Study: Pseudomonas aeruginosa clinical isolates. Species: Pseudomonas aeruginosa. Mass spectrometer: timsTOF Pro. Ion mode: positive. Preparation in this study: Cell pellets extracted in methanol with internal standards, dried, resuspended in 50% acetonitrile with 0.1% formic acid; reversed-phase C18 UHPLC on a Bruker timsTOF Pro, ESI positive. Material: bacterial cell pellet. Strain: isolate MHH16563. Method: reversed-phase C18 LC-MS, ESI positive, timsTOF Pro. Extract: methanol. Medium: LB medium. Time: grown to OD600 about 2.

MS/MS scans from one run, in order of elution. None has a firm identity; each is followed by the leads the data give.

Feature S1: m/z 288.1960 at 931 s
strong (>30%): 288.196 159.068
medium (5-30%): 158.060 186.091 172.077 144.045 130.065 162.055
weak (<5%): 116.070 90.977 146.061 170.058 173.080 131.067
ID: The ion is C18H26NO2+. This scan alone may not settle the call.
Peak formulas, by exact mass: 130.065 = C9H8N+ | 144.045 = C9H6NO+ | 158.060 = C10H8NO+ | 159.068 = C10H9NO+• | 162.055 = C9H8NO2+ | 172.077 = C11H10NO+ | 288.196 = C18H26NO2+ (precursor)

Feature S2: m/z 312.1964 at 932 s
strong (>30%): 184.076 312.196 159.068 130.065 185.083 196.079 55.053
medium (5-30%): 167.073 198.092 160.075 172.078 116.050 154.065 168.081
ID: Tentative formulas, best first: C20H26NO2+ 0.91. The first would be C20H25NO2 as [M+H]+. If C20H26NO2+: fragment formulas: 198.092 C13H12NO+, 184.076 C12H10NO+, 168.081 C12H10N+, 154.065 C11H8N+, 130.065 C9H8N+, 116.050 C8H6N+.

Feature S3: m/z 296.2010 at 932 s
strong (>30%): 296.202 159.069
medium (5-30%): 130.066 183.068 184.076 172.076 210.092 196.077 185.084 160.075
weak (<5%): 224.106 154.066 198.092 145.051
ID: Best ion formula, uncertain: C20H26NO+.
Peak formulas, by exact mass: 130.066 = C9H8N+ | 154.066 = C11H8N+ | 159.069 = C10H9NO+• | 160.075 = C10H10NO+ | 172.076 = C11H10NO+ | 183.068 = C12H9NO+• | 184.076 = C12H10NO+ | 185.084 = C12H11NO+• | 196.077 = C13H10NO+ | 198.092 = C13H12NO+ (C7H14 lost) | 210.092 = C14H12NO+ (C6H14 lost) | 296.202 = C20H26NO+ (precursor)

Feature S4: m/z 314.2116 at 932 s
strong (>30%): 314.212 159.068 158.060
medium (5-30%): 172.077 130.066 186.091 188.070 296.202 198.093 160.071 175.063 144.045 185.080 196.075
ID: C20H28NO2+; most likely C20H27NO2 as [M+H]+. No structure assigned. Likely class: Quinolines and derivatives.
Peak formulas, by exact mass: 130.066 = C9H8N+ | 144.045 = C9H6NO+ | 158.060 = C10H8NO+ | 159.068 = C10H9NO+• | 175.063 = C10H9NO2+• | 186.091 = C12H12NO+ | 188.070 = C11H10NO2+ | 296.202 = C20H26NO+ (H2O lost) | 314.212 = C20H28NO2+ (precursor)
Ranked candidates for C20H27NO2 [M+H]+: 2-((Z)-undec-4'-enyl)-4-hydroxyquinoline N-oxide, CCCCCCC=CCCCc1cc(O)c2ccccc2[n+]1[O-], p=0.30 | not listed, p=0.70

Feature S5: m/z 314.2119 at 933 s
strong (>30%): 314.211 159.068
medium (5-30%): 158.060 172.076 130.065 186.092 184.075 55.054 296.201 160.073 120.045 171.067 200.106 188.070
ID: C20H28NO2+; most likely C20H27NO2 as [M+H]+. No structure assigned. Likely class: Quinolines and derivatives.
Peak formulas, by exact mass: 55.054 = C4H7+ | 120.045 = C7H6NO+ | 130.065 = C9H8N+ | 158.060 = C10H8NO+ | 159.068 = C10H9NO+• | 171.067 = C11H9NO+• | 172.076 = C11H10NO+ | 186.092 = C12H12NO+ | 296.201 = C20H26NO+ (H2O lost) | 314.211 = C20H28NO2+ (precursor)
Ranked candidates for C20H27NO2 [M+H]+: 2-((Z)-undec-4'-enyl)-4-hydroxyquinoline N-oxide, CCCCCCC=CCCCc1cc(O)c2ccccc2[n+]1[O-], p=0.30 | not listed, p=0.70

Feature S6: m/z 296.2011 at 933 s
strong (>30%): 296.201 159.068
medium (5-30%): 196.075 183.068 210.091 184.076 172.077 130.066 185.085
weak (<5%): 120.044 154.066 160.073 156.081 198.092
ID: Best ion formula, uncertain: C20H26NO+.
Peak formulas, by exact mass: 120.044 = C7H6NO+ | 130.066 = C9H8N+ | 154.066 = C11H8N+ | 156.081 = C11H10N+ | 159.068 = C10H9NO+• | 172.077 = C11H10NO+ | 183.068 = C12H9NO+• | 184.076 = C12H10NO+ | 185.085 = C12H11NO+• | 196.075 = C13H10NO+ | 198.092 = C13H12NO+ (C7H14 lost) | 210.091 = C14H12NO+ (C6H14 lost) | 296.201 = C20H26NO+ (precursor)

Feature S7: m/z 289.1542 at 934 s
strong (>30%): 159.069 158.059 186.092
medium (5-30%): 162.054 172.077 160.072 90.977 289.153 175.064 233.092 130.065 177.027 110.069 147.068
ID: Best ion formula, uncertain: C16H21N2O3+. This scan alone may not settle the call.
Peak formulas, by exact mass: 130.065 = C9H8N+ | 147.068 = C9H9NO+• | 159.069 = C10H9NO+• | 162.054 = C9H8NO2+ | 172.077 = C11H10NO+ | 175.064 = C10H9NO2+• | 186.092 = C12H12NO+ | 233.092 = C12H13N2O3+ (C4H8 lost) | 289.153 = C16H21N2O3+ (precursor)

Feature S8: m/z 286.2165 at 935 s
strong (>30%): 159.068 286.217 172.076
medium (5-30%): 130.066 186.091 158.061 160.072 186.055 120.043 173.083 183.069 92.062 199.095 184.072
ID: [M+H]+ of C19H27NO; a weak lead is 2-Decyl-1H-quinolin-4-one, CCCCCCCCCCc1cc(=O)c2ccccc2[nH]1 or something close to it. This scan alone may not settle the call.
Peak formulas, by exact mass: 158.061 = C10H8NO+ | 159.068 = C10H9NO+• | 172.076 = C11H10NO+ | 186.091 = C12H12NO+ | 286.217 = C19H28NO+ (precursor)
Ranked candidates for C19H27NO [M+H]+: 2-Decyl-1H-quinolin-4-one, CCCCCCCCCCc1cc(=O)c2ccccc2[nH]1, p=0.62 | not listed, p=0.38

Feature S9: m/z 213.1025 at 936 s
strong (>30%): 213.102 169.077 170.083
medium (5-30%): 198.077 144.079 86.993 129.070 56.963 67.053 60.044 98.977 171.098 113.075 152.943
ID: C13H13N2O+; most likely C13H12N2O as [M+H]+. No structure assigned.

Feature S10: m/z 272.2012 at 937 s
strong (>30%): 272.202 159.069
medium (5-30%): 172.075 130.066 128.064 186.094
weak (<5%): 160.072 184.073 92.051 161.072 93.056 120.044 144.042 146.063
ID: C18H26NO+; most likely C18H25NO as [M+H]+. No structure assigned. This scan alone may not settle the call.
Peak formulas, by exact mass: 120.044 = C7H6NO+ | 130.066 = C9H8N+ | 159.069 = C10H9NO+• | 172.075 = C11H10NO+ | 272.202 = C18H26NO+ (precursor)
Ranked candidates for C18H25NO [M+H]+: 2-Nonylquinolin-4(1h)-One, CCCCCCCCCc1cc(=O)c2ccccc2[nH]1, p=0.13 | not listed, p=0.87

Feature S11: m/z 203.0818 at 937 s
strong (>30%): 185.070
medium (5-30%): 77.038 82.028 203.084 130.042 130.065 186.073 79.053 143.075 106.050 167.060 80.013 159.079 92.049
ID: Likely Vasicinone, O=c1c2ccccc2nc2n1CCC2O (C11H10N2O2, [M+H]+). This scan alone may not settle the call.
Peak formulas, by exact mass: 77.038 = C6H5+ phenyl | 80.013 = C4H2NO+ | 82.028 = C4H4NO+ | 92.049 = C6H6N+ | 130.042 = C9H6O+• | 130.065 = C9H8N+ (C2H3NO2 lost) | 167.060 = C11H7N2+ (2 H2O lost) | 185.070 = C11H9N2O+ (H2O lost) | 203.084 = C11H11N2O2+ (precursor)
Ranked candidates for C11H10N2O2 [M+H]+: Vasicinone, O=c1c2ccccc2nc2n1CCC2O, p=0.82 | not listed, p=0.18

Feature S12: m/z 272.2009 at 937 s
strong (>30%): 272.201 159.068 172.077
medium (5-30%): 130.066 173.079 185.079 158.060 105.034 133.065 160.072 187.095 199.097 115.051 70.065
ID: C18H26NO+; most likely C18H25NO as [M+H]+. No structure assigned. This scan alone may not settle the call.
Peak formulas, by exact mass: 70.065 = C4H8N+ | 105.034 = C7H5O+ | 130.066 = C9H8N+ | 133.065 = C9H9O+ | 158.060 = C10H8NO+ | 159.068 = C10H9NO+• | 172.077 = C11H10NO+ | 272.201 = C18H26NO+ (precursor)
Ranked candidates for C18H25NO [M+H]+: 2-Nonylquinolin-4(1h)-One, CCCCCCCCCc1cc(=O)c2ccccc2[nH]1, p=0.13 | not listed, p=0.87

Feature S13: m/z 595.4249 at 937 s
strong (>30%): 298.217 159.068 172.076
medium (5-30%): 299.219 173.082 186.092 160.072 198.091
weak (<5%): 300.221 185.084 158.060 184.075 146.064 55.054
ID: Best ion formula, uncertain: C40H55N2O2+.
Peak formulas, by exact mass: 159.068 = C10H9NO+• | 172.076 = C11H10NO+ | 186.092 = C12H12NO+ | 198.091 = C13H12NO+ | 298.217 = C20H28NO+

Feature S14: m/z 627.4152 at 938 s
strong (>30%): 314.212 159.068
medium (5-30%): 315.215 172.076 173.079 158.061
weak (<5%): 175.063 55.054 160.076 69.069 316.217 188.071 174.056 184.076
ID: Best ion formula, uncertain: C40H55N2O4+. Another ion of the same compound would help confirm this.
Peak formulas, by exact mass: 55.054 = C4H7+ | 158.061 = C10H8NO+ | 159.068 = C10H9NO+• | 172.076 = C11H10NO+ | 314.212 = C20H28NO2+

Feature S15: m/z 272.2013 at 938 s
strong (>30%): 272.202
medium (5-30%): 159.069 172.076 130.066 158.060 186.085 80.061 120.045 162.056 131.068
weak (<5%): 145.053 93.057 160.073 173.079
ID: C18H26NO+; most likely C18H25NO as [M+H]+. No structure assigned. This scan alone may not settle the call.
Peak formulas, by exact mass: 93.057 = C6H7N+• | 120.045 = C7H6NO+ | 130.066 = C9H8N+ | 145.053 = C9H7NO+• | 158.060 = C10H8NO+ | 159.069 = C10H9NO+• | 172.076 = C11H10NO+ | 272.202 = C18H26NO+ (precursor)
Ranked candidates for C18H25NO [M+H]+: 2-Nonylquinolin-4(1h)-One, CCCCCCCCCc1cc(=O)c2ccccc2[nH]1, p=0.13 | not listed, p=0.87

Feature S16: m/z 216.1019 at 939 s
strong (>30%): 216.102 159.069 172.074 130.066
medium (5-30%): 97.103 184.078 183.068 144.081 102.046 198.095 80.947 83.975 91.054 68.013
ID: C13H14NO2+; most likely C13H13NO2 as [M+H]+. No structure assigned.

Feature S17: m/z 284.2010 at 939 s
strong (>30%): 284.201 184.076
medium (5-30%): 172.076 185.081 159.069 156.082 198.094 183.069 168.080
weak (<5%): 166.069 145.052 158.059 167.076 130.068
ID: Tentative formulas, best first: C19H26NO+ 0.92. The first would be C19H25NO as [M+H]+. If C19H26NO+: main product ions: 184.076 C12H10NO+, 172.076 C11H10NO+, 158.059 C10H8NO+, 156.082 C11H10N+.

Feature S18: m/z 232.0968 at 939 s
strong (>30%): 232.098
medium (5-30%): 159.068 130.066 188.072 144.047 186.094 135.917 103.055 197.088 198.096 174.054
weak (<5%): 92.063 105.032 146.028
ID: C13H14NO3+; most likely C13H13NO3 as [M+H]+. No structure assigned.

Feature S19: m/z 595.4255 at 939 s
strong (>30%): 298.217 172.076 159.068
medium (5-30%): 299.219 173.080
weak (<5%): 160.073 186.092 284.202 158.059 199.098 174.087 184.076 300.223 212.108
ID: Best ion formula, uncertain: C40H55N2O2+.
Peak formulas, by exact mass: 159.068 = C10H9NO+• | 172.076 = C11H10NO+ | 186.092 = C12H12NO+ | 298.217 = C20H28NO+

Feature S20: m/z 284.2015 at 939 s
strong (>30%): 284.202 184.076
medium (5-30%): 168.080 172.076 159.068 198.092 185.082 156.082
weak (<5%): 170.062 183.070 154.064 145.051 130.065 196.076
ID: Small ions: 130.065 C9H8N+.

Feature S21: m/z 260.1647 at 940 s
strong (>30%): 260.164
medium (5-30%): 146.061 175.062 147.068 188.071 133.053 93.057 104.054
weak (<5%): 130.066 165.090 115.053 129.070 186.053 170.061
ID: Tentatively 2-heptyl-3-hydroxy-4(1H)-Quinolone, CCCCCCCc1nc2ccccc2c(O)c1O (C16H21NO2, [M+H]+).
Peak formulas, by exact mass: 93.057 = C6H7N+• | 115.053 = C9H7+ | 129.070 = C10H9+ | 130.066 = C9H8N+ | 133.053 = C8H7NO+• | 146.061 = C9H8NO+ | 147.068 = C9H9NO+• | 175.062 = C10H9NO2+• | 188.071 = C11H10NO2+ (C5H12 lost) | 260.164 = C16H22NO2+ (precursor)
Ranked candidates for C16H21NO2 [M+H]+: 2-heptyl-3-hydroxy-4(1H)-Quinolone, CCCCCCCc1nc2ccccc2c(O)c1O, p=0.69 | not listed, p=0.31

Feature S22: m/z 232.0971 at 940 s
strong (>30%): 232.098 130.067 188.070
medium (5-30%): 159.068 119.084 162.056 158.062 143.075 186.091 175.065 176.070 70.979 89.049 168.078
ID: The ion is C13H14NO3+.

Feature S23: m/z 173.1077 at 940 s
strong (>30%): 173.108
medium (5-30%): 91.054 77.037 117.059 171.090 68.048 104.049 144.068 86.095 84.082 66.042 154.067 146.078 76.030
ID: Best ion formula, uncertain: C11H13N2+.

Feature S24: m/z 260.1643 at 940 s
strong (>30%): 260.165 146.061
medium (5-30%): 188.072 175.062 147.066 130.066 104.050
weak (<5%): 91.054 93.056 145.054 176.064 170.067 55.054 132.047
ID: Likely 2-heptyl-3-hydroxy-4(1H)-Quinolone, CCCCCCCc1nc2ccccc2c(O)c1O (C16H21NO2, [M+H]+). This scan alone may not settle the call.
Peak formulas, by exact mass: 55.054 = C4H7+ | 91.054 = C7H7+ | 104.050 = C7H6N+ | 130.066 = C9H8N+ | 146.061 = C9H8NO+ | 260.165 = C16H22NO2+ (precursor)
Ranked candidates for C16H21NO2 [M+H]+: 2-heptyl-3-hydroxy-4(1H)-Quinolone, CCCCCCCc1nc2ccccc2c(O)c1O, p=0.76 | not listed, p=0.24

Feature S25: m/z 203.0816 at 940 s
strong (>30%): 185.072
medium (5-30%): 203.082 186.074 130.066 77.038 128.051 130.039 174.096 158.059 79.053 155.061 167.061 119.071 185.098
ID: Likely Vasicinone, O=c1c2ccccc2nc2n1CCC2O (C11H10N2O2, [M+H]+). This scan alone may not settle the call.
Peak formulas, by exact mass: 77.038 = C6H5+ phenyl | 130.066 = C9H8N+ (C2H3NO2 lost) | 155.061 = C10H7N2+ (CH4O2 lost) | 167.061 = C11H7N2+ (2 H2O lost) | 185.072 = C11H9N2O+ (H2O lost) | 203.082 = C11H11N2O2+ (precursor)
Ranked candidates for C11H10N2O2 [M+H]+: Vasicinone, O=c1c2ccccc2nc2n1CCC2O, p=0.83 | not listed, p=0.17

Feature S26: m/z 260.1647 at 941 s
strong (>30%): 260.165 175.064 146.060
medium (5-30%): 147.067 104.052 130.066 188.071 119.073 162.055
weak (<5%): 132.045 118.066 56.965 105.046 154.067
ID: Tentatively 2-heptyl-3-hydroxy-4(1H)-Quinolone, CCCCCCCc1nc2ccccc2c(O)c1O (C16H21NO2, [M+H]+).
Peak formulas, by exact mass: 118.066 = C8H8N+ | 119.073 = C8H9N+• | 132.045 = C8H6NO+ | 146.060 = C9H8NO+ | 147.067 = C9H9NO+• | 162.055 = C9H8NO2+ (C7H14 lost) | 175.064 = C10H9NO2+• | 188.071 = C11H10NO2+ (C5H12 lost) | 260.165 = C16H22NO2+ (precursor)
Ranked candidates for C16H21NO2 [M+H]+: 2-heptyl-3-hydroxy-4(1H)-Quinolone, CCCCCCCc1nc2ccccc2c(O)c1O, p=0.69 | not listed, p=0.31

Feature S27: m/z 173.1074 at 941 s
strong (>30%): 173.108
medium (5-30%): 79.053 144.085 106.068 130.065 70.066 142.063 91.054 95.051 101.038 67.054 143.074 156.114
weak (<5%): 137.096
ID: The ion is C11H13N2+.

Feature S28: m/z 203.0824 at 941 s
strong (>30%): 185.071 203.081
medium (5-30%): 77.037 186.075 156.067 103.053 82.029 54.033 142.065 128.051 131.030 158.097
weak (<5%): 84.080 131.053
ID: Likely Vasicinone, O=c1c2ccccc2nc2n1CCC2O (C11H10N2O2, [M+H]+). This scan alone may not settle the call.
Peak formulas, by exact mass: 82.029 = C4H4NO+ | 142.065 = C10H8N+ (CH3NO2 lost) | 185.071 = C11H9N2O+ (H2O lost) | 203.081 = C11H11N2O2+ (precursor)
Ranked candidates for C11H10N2O2 [M+H]+: Vasicinone, O=c1c2ccccc2nc2n1CCC2O, p=0.81 | not listed, p=0.19

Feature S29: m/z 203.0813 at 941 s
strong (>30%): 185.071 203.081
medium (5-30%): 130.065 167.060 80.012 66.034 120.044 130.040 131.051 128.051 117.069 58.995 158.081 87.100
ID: Likely Vasicinone, O=c1c2ccccc2nc2n1CCC2O (C11H10N2O2, [M+H]+).
Peak formulas, by exact mass: 66.034 = C4H4N+ | 117.069 = C9H9+ (C2H2N2O2 lost) | 120.044 = C7H6NO+ (C4H5NO lost) | 130.065 = C9H8N+ (C2H3NO2 lost) | 167.060 = C11H7N2+ (2 H2O lost) | 185.071 = C11H9N2O+ (H2O lost) | 203.081 = C11H11N2O2+ (precursor)
Ranked candidates for C11H10N2O2 [M+H]+: Vasicinone, O=c1c2ccccc2nc2n1CCC2O, p=0.84 | not listed, p=0.16
